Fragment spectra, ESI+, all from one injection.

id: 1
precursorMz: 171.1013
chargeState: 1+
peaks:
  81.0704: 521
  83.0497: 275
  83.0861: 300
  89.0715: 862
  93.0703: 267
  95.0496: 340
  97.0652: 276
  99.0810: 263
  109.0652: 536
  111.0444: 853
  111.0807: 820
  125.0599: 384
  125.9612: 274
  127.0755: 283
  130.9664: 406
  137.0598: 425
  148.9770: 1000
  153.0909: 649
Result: Ion C9H15O3+, likely [M+H]+ of C9H14O3; structure open. Confidence 0.98. It comes off at 0.8 min.
Peak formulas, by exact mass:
- 81.0704: C6H9+
- 83.0497: C5H7O+
- 83.0861: C6H11+
- 93.0703: C7H9+
- 95.0496: C6H7O+
- 97.0652: C6H9O+
- 99.0810: C6H11O+
- 109.0652: C7H9O+
- 111.0444: C6H7O2+
- 111.0807: C7H11O+
- 125.0599: C7H9O2+
- 127.0755: C7H11O2+
- 137.0598: C8H9O2+
- 153.0909: C9H13O2+

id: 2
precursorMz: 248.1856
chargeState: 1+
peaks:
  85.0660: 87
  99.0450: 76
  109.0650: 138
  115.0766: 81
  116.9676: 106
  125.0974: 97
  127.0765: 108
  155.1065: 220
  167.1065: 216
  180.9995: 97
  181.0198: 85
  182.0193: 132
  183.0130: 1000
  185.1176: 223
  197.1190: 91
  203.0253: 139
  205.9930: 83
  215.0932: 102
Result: Ion C12H26NO4+, likely [M+NH4]+ of C12H22O4; structure open. Much of the strong signal is not assigned to this ion. It comes off at 0.8 min.

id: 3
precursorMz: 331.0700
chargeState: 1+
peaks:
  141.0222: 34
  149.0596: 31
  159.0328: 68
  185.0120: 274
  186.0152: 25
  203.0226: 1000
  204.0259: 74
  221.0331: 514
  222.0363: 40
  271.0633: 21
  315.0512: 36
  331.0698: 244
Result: Formula candidates: C11H15N4O6S+ (90% of fragment height). Neutral losses: C6H10O4 to 185.0120. It comes off at 0.9 min.

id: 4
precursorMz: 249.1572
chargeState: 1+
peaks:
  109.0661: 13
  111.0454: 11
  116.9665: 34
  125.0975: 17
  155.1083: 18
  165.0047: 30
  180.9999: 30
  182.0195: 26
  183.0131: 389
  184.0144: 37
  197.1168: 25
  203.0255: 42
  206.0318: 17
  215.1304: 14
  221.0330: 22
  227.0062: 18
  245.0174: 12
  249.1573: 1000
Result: Ion formula C12H22N2NaO2+; adduct and structure open. This ion alone may not settle the call. It comes off at 0.9 min.

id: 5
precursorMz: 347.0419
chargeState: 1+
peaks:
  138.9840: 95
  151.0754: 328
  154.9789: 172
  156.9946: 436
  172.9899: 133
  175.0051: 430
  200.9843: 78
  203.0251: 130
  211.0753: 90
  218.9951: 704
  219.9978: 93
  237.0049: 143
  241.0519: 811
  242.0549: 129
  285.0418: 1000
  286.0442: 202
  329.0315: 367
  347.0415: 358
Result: Reads as metal adduct ion. Confidence 0.59. It comes off at 0.9 min.

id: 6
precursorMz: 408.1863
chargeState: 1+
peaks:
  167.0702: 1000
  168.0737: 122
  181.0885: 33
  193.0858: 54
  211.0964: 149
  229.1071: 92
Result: [M+NH4]+ of C17H26O10; a weak lead is COc1cc(CC(O)CO)cc(OC)c1OC1OC(CO)C(O)C(O)C1O or something close to it. Confidence 0.53. It comes off at 0.9 min.
Possible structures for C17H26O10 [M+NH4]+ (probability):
- COc1cc(CC(O)CO)cc(OC)c1OC1OC(CO)C(O)C(O)C1O: 0.53
- Todatriol glucoside, COc1cc(CC(O)COC2OC(CO)C(O)C(O)C2O)cc(O)c1OC: 0.10
- COc1cc(CC(O)COC2OC(CO)C(O)C(O)C2O)cc(OC)c1O: 0.06
- something else: 0.31
Peak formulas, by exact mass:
- 167.0702: C9H11O3+
- 193.0858: C11H13O3+
- 211.0964: C11H15O4+
- 229.1071: C11H17O5+

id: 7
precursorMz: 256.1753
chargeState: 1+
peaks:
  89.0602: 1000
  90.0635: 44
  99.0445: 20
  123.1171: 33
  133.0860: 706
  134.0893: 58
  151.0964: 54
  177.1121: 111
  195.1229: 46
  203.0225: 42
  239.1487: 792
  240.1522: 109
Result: [M+NH4]+ of C10H22O6, probably pentaethylene glycol, OCCOCCOCCOCCOCCO. Class: Organooxygen compounds. Confidence 0.90. It comes off at 0.9 min.
Possible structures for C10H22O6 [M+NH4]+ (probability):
- pentaethylene glycol, OCCOCCOCCOCCOCCO: 0.90
- something else: 0.10
Peak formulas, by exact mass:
- 89.0602: C4H9O2+
- 151.0964: C6H15O4+
- 177.1121: C8H17O4+
- 195.1229: C8H19O5+
- 239.1487: C10H23O6+

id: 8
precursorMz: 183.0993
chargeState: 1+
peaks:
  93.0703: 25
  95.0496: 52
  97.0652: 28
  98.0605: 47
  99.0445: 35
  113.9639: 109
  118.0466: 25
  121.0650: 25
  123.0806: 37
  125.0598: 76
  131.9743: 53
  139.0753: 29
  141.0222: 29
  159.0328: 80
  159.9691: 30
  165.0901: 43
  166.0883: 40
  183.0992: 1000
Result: Neutral losses: H2O to 165.0901. Small ions: 125.0598 C7H9O2+. It comes off at 0.9 min.

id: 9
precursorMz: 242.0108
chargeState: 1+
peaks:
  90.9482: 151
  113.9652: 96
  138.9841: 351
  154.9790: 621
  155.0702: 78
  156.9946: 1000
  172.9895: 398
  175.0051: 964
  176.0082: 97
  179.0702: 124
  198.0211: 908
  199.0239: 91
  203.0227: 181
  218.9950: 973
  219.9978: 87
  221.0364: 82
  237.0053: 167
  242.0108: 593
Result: Likely iron adduct ion: FeC8H12NO4+. Confidence 0.91. It comes off at 0.9 min.

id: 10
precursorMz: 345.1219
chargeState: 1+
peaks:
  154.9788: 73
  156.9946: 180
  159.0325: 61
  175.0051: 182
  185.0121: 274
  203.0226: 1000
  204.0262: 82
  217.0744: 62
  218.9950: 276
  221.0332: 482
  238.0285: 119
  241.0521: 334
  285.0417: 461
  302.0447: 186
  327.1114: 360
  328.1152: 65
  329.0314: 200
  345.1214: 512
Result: Neutral losses: H2O to 327.1114. It comes off at 0.9 min.

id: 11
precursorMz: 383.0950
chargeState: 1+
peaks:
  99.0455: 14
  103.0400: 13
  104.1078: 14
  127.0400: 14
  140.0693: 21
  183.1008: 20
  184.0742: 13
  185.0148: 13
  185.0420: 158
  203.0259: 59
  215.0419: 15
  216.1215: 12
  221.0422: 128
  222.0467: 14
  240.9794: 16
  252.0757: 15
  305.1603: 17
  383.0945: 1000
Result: Ion C15H20NaO10+, likely [M+Na]+ of C15H20O10; structure open. Confidence 0.90. It comes off at 0.9 min.
Possible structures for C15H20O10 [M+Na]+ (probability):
- Glucosyringic acid, COc1cc(C(=O)O)cc(OC)c1OC1OC(CO)C(O)C(O)C1O: 0.09
- CC(=O)c1c(O)c(C)c(O)c(OC2OC(CO)C(O)C(O)C2O)c1O: 0.07
- something else: 0.84
Peak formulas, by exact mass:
- 103.0400: C4H7O3+
- 127.0400: C6H7O3+
- 185.0420: C6H10NaO5+
- 221.0422: C9H10NaO5+
- 383.0945: precursor

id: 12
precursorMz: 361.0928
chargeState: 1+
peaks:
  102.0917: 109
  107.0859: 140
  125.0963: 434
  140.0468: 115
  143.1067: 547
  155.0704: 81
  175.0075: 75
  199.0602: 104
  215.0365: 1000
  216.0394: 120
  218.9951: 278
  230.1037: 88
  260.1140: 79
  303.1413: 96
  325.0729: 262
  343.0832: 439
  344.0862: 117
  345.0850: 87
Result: Neutral losses: H2O to 343.0832, 2 H2O to 325.0729, C6H10O4 to 215.0365. Small ions: 107.0859 C8H11+, 102.0917 C5H12NO+. It comes off at 0.9 min.

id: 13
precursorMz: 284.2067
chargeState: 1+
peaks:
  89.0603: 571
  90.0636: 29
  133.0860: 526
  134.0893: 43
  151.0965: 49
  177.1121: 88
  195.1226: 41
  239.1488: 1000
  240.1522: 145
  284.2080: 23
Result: [M+NH4]+ of C12H26O6; best candidate, uncertain: 3,6,9,12,15-Pentaoxaheptadecan-1-ol, CCOCCOCCOCCOCCOCCO. Class: Organooxygen compounds. Confidence 0.55. It comes off at 1.0 min.
Possible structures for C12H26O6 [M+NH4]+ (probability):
- 3,6,9,12,15-Pentaoxaheptadecan-1-ol, CCOCCOCCOCCOCCOCCO: 0.55
- something else: 0.45
Peak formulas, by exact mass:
- 89.0603: C4H9O2+
- 151.0965: C6H15O4+
- 195.1226: C8H19O5+
- 239.1488: C10H23O6+
- 284.2080: precursor

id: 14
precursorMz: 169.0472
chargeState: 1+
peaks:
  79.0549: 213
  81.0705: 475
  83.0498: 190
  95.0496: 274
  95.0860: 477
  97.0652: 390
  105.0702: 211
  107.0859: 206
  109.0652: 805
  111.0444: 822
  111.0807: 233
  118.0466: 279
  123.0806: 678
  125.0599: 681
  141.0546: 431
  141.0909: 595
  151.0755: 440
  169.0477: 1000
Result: Best ion formula, uncertain: C6H10NaO4+. This scan alone may not settle the call. It comes off at 1.0 min.

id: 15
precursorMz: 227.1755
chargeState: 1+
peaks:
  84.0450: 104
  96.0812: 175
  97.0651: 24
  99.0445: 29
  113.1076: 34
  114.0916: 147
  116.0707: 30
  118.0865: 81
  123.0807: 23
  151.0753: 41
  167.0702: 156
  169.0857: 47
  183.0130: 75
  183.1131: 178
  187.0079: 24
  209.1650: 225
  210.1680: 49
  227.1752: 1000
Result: Ion formula C12H23N2O2+; adduct and structure open. This scan alone may not settle the call. Confidence 0.91. It comes off at 1.0 min.
Peak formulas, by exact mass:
- 84.0450: C4H6NO+
- 96.0812: C6H10N+
- 97.0651: C6H9O+
- 99.0445: C5H7O2+
- 113.1076: C6H13N2+
- 114.0916: C6H12NO+
- 116.0707: C5H10NO2+
- 118.0865: C5H12NO2+
- 183.1131: C9H15N2O2+
- 209.1650: C12H21N2O+
- 227.1752: precursor

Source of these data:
Listed for the study as a whole: Homo sapiens, environmental samples
Acquired on: Orbitrap (Q-Exactive)
Study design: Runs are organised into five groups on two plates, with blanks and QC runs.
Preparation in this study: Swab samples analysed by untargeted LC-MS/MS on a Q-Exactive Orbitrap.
Sample metadata: material: swab
